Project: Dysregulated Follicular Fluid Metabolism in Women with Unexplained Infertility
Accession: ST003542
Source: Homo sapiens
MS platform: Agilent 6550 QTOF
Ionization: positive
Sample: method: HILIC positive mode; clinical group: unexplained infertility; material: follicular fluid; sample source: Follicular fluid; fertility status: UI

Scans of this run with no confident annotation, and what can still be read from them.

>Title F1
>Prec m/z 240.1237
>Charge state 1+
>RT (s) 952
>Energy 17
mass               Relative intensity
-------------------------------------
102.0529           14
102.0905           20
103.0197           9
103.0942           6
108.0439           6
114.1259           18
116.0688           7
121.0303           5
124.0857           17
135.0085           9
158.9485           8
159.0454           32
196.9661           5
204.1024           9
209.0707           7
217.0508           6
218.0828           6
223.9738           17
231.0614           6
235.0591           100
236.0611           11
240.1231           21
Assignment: Fragments with one fitting formula: 124.0857 C6H10N3+, 114.1259 C7H16N+, 108.0439 C6H6NO+. No confident formula. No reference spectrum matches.

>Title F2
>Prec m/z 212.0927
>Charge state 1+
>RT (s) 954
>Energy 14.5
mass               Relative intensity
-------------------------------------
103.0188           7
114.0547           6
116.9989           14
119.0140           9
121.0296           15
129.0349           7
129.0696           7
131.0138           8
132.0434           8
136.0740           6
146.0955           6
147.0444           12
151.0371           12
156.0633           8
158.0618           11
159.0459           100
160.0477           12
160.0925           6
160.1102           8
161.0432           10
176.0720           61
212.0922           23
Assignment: Precursor loses 2 H2O to 176.0720, 3 H2O to 158.0618, C3H9NO2 to 121.0296. Fragments with one fitting formula: 146.0955 C10H12N+, 114.0547 C5H8NO2+. Ranked ion formulas (unconfirmed): C7H18NO4S+, score 0.32. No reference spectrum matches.

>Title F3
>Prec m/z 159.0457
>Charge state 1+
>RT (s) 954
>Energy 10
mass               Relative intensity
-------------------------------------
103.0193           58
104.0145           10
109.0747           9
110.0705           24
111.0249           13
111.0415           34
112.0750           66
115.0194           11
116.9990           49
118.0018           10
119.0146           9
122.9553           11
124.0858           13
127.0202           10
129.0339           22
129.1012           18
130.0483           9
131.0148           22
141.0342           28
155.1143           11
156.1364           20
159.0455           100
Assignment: Precursor loses H2O to 141.0342, C2H4 to 131.0148, C3H6 to 116.9990, CH4S to 111.0415. Fragments with one fitting formula: 112.0750 C6H10NO+. No confident formula. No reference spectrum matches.

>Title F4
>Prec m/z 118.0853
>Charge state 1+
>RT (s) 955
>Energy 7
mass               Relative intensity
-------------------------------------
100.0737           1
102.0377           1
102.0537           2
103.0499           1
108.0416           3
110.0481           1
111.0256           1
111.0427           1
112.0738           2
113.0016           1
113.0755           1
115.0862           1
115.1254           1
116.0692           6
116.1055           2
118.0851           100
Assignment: Composition C5H12NO2+; not identified further.

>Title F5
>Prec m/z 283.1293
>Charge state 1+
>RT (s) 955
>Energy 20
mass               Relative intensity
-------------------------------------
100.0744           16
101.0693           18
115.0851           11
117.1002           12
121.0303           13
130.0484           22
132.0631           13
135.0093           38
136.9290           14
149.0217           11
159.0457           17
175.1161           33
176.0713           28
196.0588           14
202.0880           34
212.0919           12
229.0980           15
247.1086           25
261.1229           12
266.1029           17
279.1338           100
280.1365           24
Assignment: Likely metal adduct ion. Confidence 0.54.

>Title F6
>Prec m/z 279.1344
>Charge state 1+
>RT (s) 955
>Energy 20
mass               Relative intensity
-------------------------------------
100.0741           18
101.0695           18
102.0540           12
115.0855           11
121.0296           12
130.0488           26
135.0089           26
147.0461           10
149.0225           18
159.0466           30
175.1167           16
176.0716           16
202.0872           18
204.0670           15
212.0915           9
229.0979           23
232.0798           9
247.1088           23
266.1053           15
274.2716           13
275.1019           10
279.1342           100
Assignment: Precursor loses CH4O to 247.1088. Fragments with one fitting formula: 130.0488 C5H8NO3+, 115.0855 C5H11N2O+, 102.0540 C4H8NO2+, 101.0695 C4H9N2O+. No confident formula. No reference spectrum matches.

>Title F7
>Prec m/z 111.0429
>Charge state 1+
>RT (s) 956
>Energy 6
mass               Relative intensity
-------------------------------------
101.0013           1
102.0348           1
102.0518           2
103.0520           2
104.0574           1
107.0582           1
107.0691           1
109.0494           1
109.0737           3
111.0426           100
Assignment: Ion formula probably C6H7O2+. May be an in-source fragment.

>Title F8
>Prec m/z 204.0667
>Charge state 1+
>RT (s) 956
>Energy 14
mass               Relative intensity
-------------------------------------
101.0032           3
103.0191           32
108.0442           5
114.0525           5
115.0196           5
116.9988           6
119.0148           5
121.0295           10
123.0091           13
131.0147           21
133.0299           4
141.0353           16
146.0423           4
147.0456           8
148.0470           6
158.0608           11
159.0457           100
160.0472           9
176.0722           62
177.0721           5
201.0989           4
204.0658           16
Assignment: Precursor loses CO to 176.0722, CH3NO to 159.0457, CH2O2 to 158.0608. No confident formula. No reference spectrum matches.

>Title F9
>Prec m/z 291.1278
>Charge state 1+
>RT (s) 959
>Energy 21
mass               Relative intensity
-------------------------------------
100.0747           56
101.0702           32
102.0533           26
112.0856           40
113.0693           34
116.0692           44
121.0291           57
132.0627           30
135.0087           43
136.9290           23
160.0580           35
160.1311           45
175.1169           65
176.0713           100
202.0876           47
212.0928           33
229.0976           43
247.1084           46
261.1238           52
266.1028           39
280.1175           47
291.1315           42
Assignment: C10H19N4O6+; most likely C10H18N4O6 as [M+H]+. No structure assigned.

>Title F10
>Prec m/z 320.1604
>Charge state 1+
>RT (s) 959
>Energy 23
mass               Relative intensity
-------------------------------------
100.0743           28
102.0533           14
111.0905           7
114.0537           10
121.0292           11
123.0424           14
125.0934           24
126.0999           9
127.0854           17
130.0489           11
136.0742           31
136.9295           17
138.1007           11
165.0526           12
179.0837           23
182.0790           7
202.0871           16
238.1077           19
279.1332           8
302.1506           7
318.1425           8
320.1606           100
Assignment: Precursor loses H2O to 302.1506. Fragments with one fitting formula: 138.1007 C7H12N3+, 130.0489 C5H8NO3+, 114.0537 C5H8NO2+, 111.0905 C6H11N2+, 102.0533 C4H8NO2+. No confident formula. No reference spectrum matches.

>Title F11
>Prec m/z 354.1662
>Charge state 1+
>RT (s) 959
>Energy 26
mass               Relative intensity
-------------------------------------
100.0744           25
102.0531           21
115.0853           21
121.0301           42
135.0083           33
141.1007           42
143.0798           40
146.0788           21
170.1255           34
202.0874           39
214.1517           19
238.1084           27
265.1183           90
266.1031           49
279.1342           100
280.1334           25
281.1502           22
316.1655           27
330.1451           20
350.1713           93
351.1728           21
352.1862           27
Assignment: Precursor loses C2H5NO2 to 279.1342. Fragments with one fitting formula: 143.0798 C6H11N2O2+, 115.0853 C5H11N2O+. No confident formula. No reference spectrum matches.

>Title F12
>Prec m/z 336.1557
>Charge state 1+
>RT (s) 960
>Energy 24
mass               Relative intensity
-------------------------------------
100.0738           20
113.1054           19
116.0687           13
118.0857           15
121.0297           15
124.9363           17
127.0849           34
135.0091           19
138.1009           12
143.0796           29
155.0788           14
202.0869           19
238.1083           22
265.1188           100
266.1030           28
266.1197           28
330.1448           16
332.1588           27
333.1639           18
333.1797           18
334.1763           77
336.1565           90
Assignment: Fragments with one fitting formula: 143.0796 C6H11N2O2+, 138.1009 C7H12N3+, 118.0857 C5H12NO2+, 116.0687 C5H10NO2+, 113.1054 C6H13N2+. No confident formula. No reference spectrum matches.

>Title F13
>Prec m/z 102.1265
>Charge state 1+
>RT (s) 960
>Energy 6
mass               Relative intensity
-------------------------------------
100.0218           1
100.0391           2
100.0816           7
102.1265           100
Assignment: Ion formula probably C6H16N+. May be an in-source fragment.

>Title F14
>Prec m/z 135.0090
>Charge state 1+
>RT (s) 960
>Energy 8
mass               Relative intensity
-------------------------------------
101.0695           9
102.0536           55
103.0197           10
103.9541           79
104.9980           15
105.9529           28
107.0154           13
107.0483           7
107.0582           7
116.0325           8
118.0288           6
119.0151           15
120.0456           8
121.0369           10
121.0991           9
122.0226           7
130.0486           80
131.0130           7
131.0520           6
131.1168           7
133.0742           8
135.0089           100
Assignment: Precursor loses CO to 107.0154, CH2O to 104.9980. No confident formula. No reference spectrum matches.

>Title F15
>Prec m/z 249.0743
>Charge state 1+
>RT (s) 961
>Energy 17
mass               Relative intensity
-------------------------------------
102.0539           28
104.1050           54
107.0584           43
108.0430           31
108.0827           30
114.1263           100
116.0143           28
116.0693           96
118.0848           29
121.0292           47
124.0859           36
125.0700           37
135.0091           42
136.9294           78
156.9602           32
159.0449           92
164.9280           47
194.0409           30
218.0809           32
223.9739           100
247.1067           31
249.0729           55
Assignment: Fragments with one fitting formula: 118.0848 C5H12NO2+, 116.0693 C5H10NO2+, 102.0539 C4H8NO2+. No confident formula. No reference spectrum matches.

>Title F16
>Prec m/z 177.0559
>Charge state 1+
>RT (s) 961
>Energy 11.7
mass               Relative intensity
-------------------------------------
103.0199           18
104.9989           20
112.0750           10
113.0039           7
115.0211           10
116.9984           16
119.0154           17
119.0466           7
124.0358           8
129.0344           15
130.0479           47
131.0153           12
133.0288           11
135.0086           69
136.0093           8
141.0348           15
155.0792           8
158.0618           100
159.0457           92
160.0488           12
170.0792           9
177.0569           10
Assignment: Probably not a sample metabolite as such: aluminium adduct ion, AlC5H12NO4+. This scan alone may not settle the call. Confidence 0.71.

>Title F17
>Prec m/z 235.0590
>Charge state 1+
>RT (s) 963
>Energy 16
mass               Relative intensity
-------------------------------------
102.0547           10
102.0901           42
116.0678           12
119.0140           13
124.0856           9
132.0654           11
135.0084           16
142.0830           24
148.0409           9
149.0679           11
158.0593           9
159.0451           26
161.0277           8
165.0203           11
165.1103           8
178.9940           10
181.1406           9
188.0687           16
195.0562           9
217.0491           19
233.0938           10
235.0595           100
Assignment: Precursor loses H2O to 217.0491. Fragments with one fitting formula: 124.0856 C6H10N3+, 102.0547 C4H8NO2+. No confident formula. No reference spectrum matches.

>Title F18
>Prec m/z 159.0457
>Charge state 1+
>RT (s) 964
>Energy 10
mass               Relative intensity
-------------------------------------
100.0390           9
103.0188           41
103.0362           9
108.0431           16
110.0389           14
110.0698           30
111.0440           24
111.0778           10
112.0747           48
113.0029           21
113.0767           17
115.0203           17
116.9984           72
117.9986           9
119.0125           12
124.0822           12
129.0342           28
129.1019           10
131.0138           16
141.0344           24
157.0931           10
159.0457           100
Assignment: Precursor loses H2O to 141.0344, CH2O to 129.0342, C3H6 to 116.9984, C2H6O to 113.0029. Fragments with one fitting formula: 111.0440 C6H7O2+, 110.0698 C5H8N3+. Commonly read as 110.0698 (histidine immonium), though other structures fit. No confident formula. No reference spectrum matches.

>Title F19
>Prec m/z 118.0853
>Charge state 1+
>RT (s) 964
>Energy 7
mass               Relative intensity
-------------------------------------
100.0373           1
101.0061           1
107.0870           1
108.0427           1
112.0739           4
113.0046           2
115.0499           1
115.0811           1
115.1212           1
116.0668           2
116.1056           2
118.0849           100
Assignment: Composition C5H12NO2+; not identified further. This scan alone may not settle the call.

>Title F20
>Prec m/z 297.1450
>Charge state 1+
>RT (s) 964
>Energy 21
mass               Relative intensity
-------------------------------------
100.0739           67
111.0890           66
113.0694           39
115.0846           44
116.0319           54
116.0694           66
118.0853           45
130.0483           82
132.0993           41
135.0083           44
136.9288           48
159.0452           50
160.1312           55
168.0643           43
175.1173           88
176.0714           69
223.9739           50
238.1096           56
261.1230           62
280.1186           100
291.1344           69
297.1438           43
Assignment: Precursor loses NH3 to 280.1186, 2 H2O to 261.1230. Fragments with one fitting formula: 118.0853 C5H12NO2+, 116.0694 C5H10NO2+, 113.0694 C5H9N2O+. No confident formula. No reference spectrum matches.

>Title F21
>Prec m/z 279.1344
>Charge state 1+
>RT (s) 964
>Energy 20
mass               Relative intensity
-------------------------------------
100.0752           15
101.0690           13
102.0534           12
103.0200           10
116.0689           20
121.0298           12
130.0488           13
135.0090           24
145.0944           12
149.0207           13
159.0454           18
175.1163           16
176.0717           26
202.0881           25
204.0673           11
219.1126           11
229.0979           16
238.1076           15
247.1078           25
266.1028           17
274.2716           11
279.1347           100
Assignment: Precursor loses CH4O to 247.1078, C2H4O2 to 219.1126. Fragments with one fitting formula: 130.0488 C5H8NO3+, 116.0689 C5H10NO2+, 102.0534 C4H8NO2+, 100.0752 C5H10NO+. No confident formula. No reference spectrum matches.

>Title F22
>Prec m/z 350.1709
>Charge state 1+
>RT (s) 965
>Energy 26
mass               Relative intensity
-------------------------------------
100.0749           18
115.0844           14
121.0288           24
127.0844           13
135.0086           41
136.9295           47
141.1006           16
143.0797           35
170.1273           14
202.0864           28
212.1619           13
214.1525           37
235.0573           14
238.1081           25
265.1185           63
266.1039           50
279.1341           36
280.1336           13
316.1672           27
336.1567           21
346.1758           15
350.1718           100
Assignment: Fragments with one fitting formula: 143.0797 C6H11N2O2+. No confident formula. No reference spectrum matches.
